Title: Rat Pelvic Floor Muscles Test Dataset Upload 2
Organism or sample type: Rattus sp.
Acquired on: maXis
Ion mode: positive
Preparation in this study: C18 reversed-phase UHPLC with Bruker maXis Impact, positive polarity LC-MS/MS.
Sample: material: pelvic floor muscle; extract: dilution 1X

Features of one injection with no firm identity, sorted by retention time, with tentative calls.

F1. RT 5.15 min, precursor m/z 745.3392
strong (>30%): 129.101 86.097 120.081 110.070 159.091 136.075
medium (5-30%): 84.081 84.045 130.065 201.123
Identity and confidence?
By mass alone: 159.091 C10H11N2+, 130.065 C9H8N+, 120.081 C8H10N+, 110.070 C5H8N3+, 86.097 C5H12N+, 84.081 C5H10N+, 84.045 C4H6NO+. Commonly read as 159.091 (tryptophan immonium), 130.065 (indole methylene), 120.081 (phenylalanine immonium), though other structures fit.

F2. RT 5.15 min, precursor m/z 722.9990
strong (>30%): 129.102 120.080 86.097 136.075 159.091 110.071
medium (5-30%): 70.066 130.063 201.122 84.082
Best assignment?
By mass alone: 159.091 C10H11N2+, 136.075 C8H10NO+, 129.102 C6H13N2O+, 120.080 C8H10N+, 110.071 C5H8N3+. Commonly read as 159.091 (tryptophan immonium), 136.075 (tyrosine immonium), 120.080 (phenylalanine immonium), though other structures fit.

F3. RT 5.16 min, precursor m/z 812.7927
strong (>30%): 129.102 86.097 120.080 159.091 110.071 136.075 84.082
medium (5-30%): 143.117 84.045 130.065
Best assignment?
By mass alone: 159.091 C10H11N2+, 130.065 C9H8N+, 129.102 C6H13N2O+, 120.080 C8H10N+, 84.045 C4H6NO+. Commonly read as 159.091 (tryptophan immonium), 130.065 (indole methylene), 120.080 (phenylalanine immonium), though other structures fit.
